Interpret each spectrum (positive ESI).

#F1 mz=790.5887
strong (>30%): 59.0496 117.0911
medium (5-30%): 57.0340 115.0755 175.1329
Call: [M+NH4]+ of C39H80O14, probably CC(O)COC(C)COC(C)COC(C)COC(C)COC(C)COC(C)COC(C)COC(C)COC(C)COC(C)COC(C)COC(C)CO. Class: Organooxygen compounds. Estimated probability 0.77. Observed at 308 s.
Possible structures for C39H80O14 [M+NH4]+ (probability): CC(O)COC(C)COC(C)COC(C)COC(C)COC(C)COC(C)COC(C)COC(C)COC(C)COC(C)COC(C)COC(C)CO, p=0.77; not listed, p=0.23
Peak formulas, by exact mass: 57.0340 = C3H5O+; 59.0496 = C3H7O+; 115.0755 = C6H11O2+; 117.0911 = C6H13O2+; 175.1329 = C9H19O3+

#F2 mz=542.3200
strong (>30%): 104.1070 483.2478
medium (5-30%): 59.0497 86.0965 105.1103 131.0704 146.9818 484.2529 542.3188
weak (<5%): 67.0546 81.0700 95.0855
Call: Ion C26H50NNaO7P+, likely [M+Na]+ of C26H50NO7P; structure open. Class: Glycerophospholipids. Estimated probability 0.95. Observed at 304 s.
Peak formulas, by exact mass: 59.0497 = C3H7O+; 67.0546 = C5H7+; 81.0700 = C6H9+; 86.0965 = C5H12N+; 95.0855 = C7H11+; 104.1070 = C5H14NO+; 131.0704 = C6H11O3+; 146.9818 = C2H5NaO4P+; 483.2478 = C23H41NaO7P+ loss of C3H9N; 542.3188 = C26H50NNaO7P+ (precursor)

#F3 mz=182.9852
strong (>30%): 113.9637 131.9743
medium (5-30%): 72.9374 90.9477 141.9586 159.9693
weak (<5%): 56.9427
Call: Reads as inorganic or metal-containing ion. Estimated probability 0.80. Observed at 306 s.

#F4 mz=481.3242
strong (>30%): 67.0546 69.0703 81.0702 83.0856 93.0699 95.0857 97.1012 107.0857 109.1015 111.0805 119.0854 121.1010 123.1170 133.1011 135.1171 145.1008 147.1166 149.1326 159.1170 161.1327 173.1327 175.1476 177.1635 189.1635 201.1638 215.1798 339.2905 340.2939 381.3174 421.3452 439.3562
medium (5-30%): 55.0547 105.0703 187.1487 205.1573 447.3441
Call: Low-mass fragments fit 173.1327 C13H17+, 161.1327 C12H17+, 159.1170 C12H15+, 149.1326 C11H17+, 147.1166 C11H15+, 145.1008 C11H13+, 135.1171 C10H15+, 133.1011 C10H13+, 123.1170 C9H15+, 121.1010 C9H13+, 119.0854 C9H11+, 109.1015 C8H13+, 107.0857 C8H11+, 105.0703 C8H9+, 97.1012 C7H13+, 95.0857 C7H11+, 93.0699 C7H9+, 83.0856 C6H11+, 81.0702 C6H9+, 69.0703 C5H9+, 67.0546 C5H7+, 55.0547 C4H7+. No formula scored well. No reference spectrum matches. Observed at 309 s.

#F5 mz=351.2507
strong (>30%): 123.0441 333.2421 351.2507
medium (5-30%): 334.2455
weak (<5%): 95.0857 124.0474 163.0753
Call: Tentative composition C21H35O4+. A better scan would help confirm this. Estimated probability 0.74. Observed at 308 s.
Peak formulas, by exact mass: 95.0857 = C7H11+; 123.0441 = C7H7O2+; 163.0753 = C10H11O2+ loss of C11H24O2; 333.2421 = C21H33O3+ loss of H2O; 351.2507 = C21H35O4+ (precursor)

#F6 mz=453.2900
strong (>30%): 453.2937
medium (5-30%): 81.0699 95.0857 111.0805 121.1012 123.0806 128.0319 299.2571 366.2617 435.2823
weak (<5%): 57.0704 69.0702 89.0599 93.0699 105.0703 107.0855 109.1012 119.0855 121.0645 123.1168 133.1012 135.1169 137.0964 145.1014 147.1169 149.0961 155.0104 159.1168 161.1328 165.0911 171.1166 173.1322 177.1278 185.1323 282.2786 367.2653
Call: Low-mass fragments fit 173.1322 C13H17+, 171.1166 C13H15+, 161.1328 C12H17+, 159.1168 C12H15+, 147.1169 C11H15+, 145.1014 C11H13+, 135.1169 C10H15+, 133.1012 C10H13+, 123.1168 C9H15+, 121.1012 C9H13+, 119.0855 C9H11+, 109.1012 C8H13+, 107.0855 C8H11+, 105.0703 C8H9+, 95.0857 C7H11+, 93.0699 C7H9+, 89.0599 C4H9O2+, 81.0699 C6H9+, 69.0702 C5H9+, 57.0704 C4H9+. Often a marker: 89.0599 (polyethylene glycol unit); isomers are possible. No formula scored well. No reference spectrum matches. Observed at 312 s.

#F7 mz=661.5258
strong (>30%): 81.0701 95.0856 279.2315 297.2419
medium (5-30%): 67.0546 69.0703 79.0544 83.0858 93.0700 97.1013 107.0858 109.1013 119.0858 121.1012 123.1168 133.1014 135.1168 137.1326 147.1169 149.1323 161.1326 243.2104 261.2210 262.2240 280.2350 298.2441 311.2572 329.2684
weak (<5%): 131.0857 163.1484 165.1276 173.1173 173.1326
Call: Ranked ion formulas (unconfirmed): C37H73O9+, score 0.60; C36H74N2O6P+, score 0.13. The first would be C37H72O9 as [M+H]+. Under C37H73O9+: assigned ions: 329.2684 C19H37O4+, 311.2572 C19H35O3+, 297.2419 C18H33O3+, 279.2315 C18H31O2+, 261.2210 C18H29O+, 243.2104 C18H27+, 173.1326 C13H17+, 173.1173 C9H17O3+, 165.1276 C11H17O+, 163.1484 C12H19+, 161.1326 C12H17+, 149.1323 C11H17+, 147.1169 C11H15+, 137.1326 C10H17+, 135.1168 C10H15+, 133.1014 C10H13+, 131.0857 C10H11+, 123.1168 C9H15+, 121.1012 C9H13+, 119.0858 C9H11+, 109.1013 C8H13+, 107.0858 C8H11+, 97.1013 C7H13+, 95.0856 C7H11+, 93.0700 C7H9+, 83.0858 C6H11+, 81.0701 C6H9+, 79.0544 C6H7+, 69.0703 C5H9+, 67.0546 C5H7+. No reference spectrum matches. Observed at 311 s.

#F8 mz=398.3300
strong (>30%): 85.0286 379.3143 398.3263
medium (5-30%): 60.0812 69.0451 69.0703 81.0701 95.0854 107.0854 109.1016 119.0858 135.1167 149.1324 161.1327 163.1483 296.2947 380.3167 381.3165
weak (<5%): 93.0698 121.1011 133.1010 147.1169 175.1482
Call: Low-mass fragments fit 163.1483 C12H19+, 161.1327 C12H17+, 149.1324 C11H17+, 135.1167 C10H15+, 119.0858 C9H11+, 109.1016 C8H13+, 107.0854 C8H11+, 95.0854 C7H11+, 85.0286 C4H5O2+, 81.0701 C6H9+, 69.0703 C5H9+, 69.0451 C3H5N2+, 60.0812 C3H10N+. Often a marker: 85.0286 (the acylcarnitine marker); isomers are possible. No formula scored well. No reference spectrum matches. Observed at 309 s.

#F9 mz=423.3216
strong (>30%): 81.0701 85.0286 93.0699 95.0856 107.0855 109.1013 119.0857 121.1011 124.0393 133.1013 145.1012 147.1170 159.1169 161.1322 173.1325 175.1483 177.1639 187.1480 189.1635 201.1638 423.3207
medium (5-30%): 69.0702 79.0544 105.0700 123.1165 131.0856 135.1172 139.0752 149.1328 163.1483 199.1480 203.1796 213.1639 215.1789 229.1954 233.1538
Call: Ranked ion formulas (unconfirmed): C24H43N2O4+, score 0.67. The first would be C24H42N2O4 as [M+H]+. Under C24H43N2O4+: assigned ions: 233.1538 C15H21O2+, 229.1954 C17H25+, 215.1789 C16H23+, 213.1639 C16H21+, 203.1796 C15H23+, 201.1638 C15H21+, 199.1480 C15H19+, 189.1635 C14H21+, 187.1480 C14H19+, 177.1639 C13H21+, 175.1483 C13H19+, 173.1325 C13H17+, 163.1483 C12H19+, 161.1322 C12H17+, 159.1169 C12H15+, 149.1328 C11H17+, 147.1170 C11H15+, 145.1012 C11H13+, 139.0752 C8H11O2+, 135.1172 C10H15+, 133.1013 C10H13+, 131.0856 C10H11+, 124.0393 C6H6NO2+, 123.1165 C9H15+, 121.1011 C9H13+, 119.0857 C9H11+, 109.1013 C8H13+, 107.0855 C8H11+, 105.0700 C8H9+, 95.0856 C7H11+, 93.0699 C7H9+, 85.0286 C4H5O2+, 81.0701 C6H9+, 79.0544 C6H7+, 69.0702 C5H9+. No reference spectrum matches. Observed at 303 s.

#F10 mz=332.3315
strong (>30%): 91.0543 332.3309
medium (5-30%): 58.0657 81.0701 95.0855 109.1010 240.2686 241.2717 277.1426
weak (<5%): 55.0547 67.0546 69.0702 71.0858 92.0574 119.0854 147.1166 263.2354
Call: Likely Benzyl-dimethyl-tetradecylammonium, CCCCCCCCCCCCCC[N+](C)(C)Cc1ccccc1 or a close isomer (C23H42N, [M]+). Class: Benzene and substituted derivatives. Estimated probability 0.88. Observed at 311 s.
Possible structures for C23H42N [M]+ (probability): Benzyl-dimethyl-tetradecylammonium, CCCCCCCCCCCCCC[N+](C)(C)Cc1ccccc1, p=0.88; not listed, p=0.12
Peak formulas, by exact mass: 55.0547 = C4H7+; 58.0657 = C3H8N+; 67.0546 = C5H7+; 69.0702 = C5H9+; 71.0858 = C5H11+; 81.0701 = C6H9+; 91.0543 = C7H7+; 95.0855 = C7H11+; 109.1010 = C8H13+; 119.0854 = C9H11+; 147.1166 = C11H15+ loss of C12H27N; 240.2686 = C16H34N+ loss of C7H8; 332.3309 = C23H42N+ (precursor)

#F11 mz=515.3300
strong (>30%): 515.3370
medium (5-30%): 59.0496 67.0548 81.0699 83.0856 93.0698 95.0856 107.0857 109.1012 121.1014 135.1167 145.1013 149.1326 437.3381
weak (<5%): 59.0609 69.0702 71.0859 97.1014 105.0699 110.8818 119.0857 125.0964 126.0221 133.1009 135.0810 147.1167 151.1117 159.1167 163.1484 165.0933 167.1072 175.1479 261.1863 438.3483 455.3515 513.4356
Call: Low-mass fragments fit 163.1484 C12H19+, 159.1167 C12H15+, 149.1326 C11H17+, 147.1167 C11H15+, 145.1013 C11H13+, 135.1167 C10H15+, 135.0810 C9H11O+, 133.1009 C10H13+, 121.1014 C9H13+, 119.0857 C9H11+, 109.1012 C8H13+, 107.0857 C8H11+, 105.0699 C8H9+, 97.1014 C7H13+, 95.0856 C7H11+, 93.0698 C7H9+, 83.0856 C6H11+, 81.0699 C6H9+, 71.0859 C5H11+, 69.0702 C5H9+, 67.0548 C5H7+, 59.0609 C2H7N2+, 59.0496 C3H7O+. Ranked ion formulas (unconfirmed): C30H47N2O3S+, score 0.14. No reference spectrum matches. Observed at 305 s.

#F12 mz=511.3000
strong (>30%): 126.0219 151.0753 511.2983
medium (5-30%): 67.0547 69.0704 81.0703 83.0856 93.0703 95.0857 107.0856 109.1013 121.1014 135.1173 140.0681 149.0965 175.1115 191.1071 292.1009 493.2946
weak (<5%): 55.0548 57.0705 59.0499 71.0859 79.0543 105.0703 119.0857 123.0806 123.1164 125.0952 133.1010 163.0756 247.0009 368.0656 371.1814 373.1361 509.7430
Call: Low-mass fragments fit 149.0965 C10H13O+, 135.1173 C10H15+, 133.1010 C10H13+, 123.1164 C9H15+, 121.1014 C9H13+, 119.0857 C9H11+, 109.1013 C8H13+, 107.0856 C8H11+, 105.0703 C8H9+, 95.0857 C7H11+, 93.0703 C7H9+, 83.0856 C6H11+, 81.0703 C6H9+, 79.0543 C6H7+, 71.0859 C5H11+, 69.0704 C5H9+, 67.0547 C5H7+, 59.0499 C3H7O+, 57.0705 C4H9+, 55.0548 C4H7+. Ranked ion formulas (unconfirmed): C26H43N2O8+, score 0.15. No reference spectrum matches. Observed at 305 s.

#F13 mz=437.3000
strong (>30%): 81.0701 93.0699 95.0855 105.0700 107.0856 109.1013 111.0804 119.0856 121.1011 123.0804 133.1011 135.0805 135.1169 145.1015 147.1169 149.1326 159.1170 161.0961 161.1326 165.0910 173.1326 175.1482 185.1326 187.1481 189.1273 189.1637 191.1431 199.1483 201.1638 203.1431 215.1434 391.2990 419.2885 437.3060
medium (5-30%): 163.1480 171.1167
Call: Neutral losses: H2O to 419.2885. Ranked ion formulas (unconfirmed): C24H41N2O5+, score 0.67; C22H46O6P+, score 0.28. The first would be C24H40N2O5 as [M+H]+. Under C24H41N2O5+: assigned ions: 419.2885 C24H39N2O4+, 215.1434 C15H19O+, 203.1431 C14H19O+, 201.1638 C15H21+, 199.1483 C15H19+, 191.1431 C13H19O+, 189.1637 C14H21+, 189.1273 C13H17O+, 187.1481 C14H19+, 185.1326 C14H17+, 175.1482 C13H19+, 173.1326 C13H17+, 171.1167 C13H15+, 165.0910 C10H13O2+, 163.1480 C12H19+, 161.1326 C12H17+, 161.0961 C11H13O+, 159.1170 C12H15+, 149.1326 C11H17+, 147.1169 C11H15+, 145.1015 C11H13+, 135.1169 C10H15+, 135.0805 C9H11O+, 133.1011 C10H13+, 123.0804 C8H11O+, 121.1011 C9H13+, 119.0856 C9H11+, 111.0804 C7H11O+, 109.1013 C8H13+, 107.0856 C8H11+, 105.0700 C8H9+, 95.0855 C7H11+, 93.0699 C7H9+, 81.0701 C6H9+. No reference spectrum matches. Observed at 306 s.

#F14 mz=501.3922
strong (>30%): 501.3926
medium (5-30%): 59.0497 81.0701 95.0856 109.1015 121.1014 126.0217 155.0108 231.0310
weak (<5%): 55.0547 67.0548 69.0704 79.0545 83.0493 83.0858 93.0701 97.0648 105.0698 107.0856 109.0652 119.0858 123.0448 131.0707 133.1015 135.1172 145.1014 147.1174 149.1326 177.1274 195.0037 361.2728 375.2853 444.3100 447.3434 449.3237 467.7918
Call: Low-mass fragments fit 149.1326 C11H17+, 147.1174 C11H15+, 145.1014 C11H13+, 135.1172 C10H15+, 133.1015 C10H13+, 131.0707 C6H11O3+, 123.0448 C7H7O2+, 121.1014 C9H13+, 119.0858 C9H11+, 109.1015 C8H13+, 107.0856 C8H11+, 105.0698 C8H9+, 95.0856 C7H11+, 93.0701 C7H9+, 83.0858 C6H11+, 81.0701 C6H9+, 79.0545 C6H7+, 69.0704 C5H9+, 67.0548 C5H7+, 59.0497 C3H7O+, 55.0547 C4H7+. No formula scored well. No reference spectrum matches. Observed at 304 s.

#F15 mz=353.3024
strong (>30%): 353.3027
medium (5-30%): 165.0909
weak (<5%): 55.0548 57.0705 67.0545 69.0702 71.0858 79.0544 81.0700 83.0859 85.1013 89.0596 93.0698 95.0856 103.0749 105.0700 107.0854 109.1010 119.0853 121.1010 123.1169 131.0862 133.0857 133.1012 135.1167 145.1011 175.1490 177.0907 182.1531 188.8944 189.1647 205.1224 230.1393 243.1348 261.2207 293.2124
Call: Tentative composition C22H41O3+. This spectrum alone may not be enough to confirm it. Estimated probability 0.55. Observed at 305 s.
Peak formulas, by exact mass: 55.0548 = C4H7+; 57.0705 = C4H9+; 67.0545 = C5H7+; 69.0702 = C5H9+; 71.0858 = C5H11+; 79.0544 = C6H7+; 81.0700 = C6H9+; 83.0859 = C6H11+; 85.1013 = C6H13+; 93.0698 = C7H9+; 95.0856 = C7H11+; 103.0749 = C5H11O2+; 105.0700 = C8H9+; 107.0854 = C8H11+; 109.1010 = C8H13+; 119.0853 = C9H11+; 121.1010 = C9H13+; 123.1169 = C9H15+; 131.0862 = C10H11+; 133.1012 = C10H13+; 135.1167 = C10H15+; 145.1011 = C11H13+; 165.0909 = C10H13O2+ loss of C12H28O; 175.1490 = C13H19+ loss of C9H22O3; 189.1647 = C14H21+ loss of C8H20O3; 353.3027 = C22H41O3+ (precursor)

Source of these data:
Source: Mus musculus
Mass spectrometer: Q Exactive
Preparation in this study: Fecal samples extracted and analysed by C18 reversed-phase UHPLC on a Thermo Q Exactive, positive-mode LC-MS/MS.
Run details: material: feces; strain: C57BL/6N; treatment: sleep disruption; method: C18 RP UHPLC, Q Exactive, positive mode; latitude and longitude as deposited: 42.06 N, 87.67 W; time: day 4 of sleep disruption; medium: regular chow diet
Data set: ONR MouseStudy
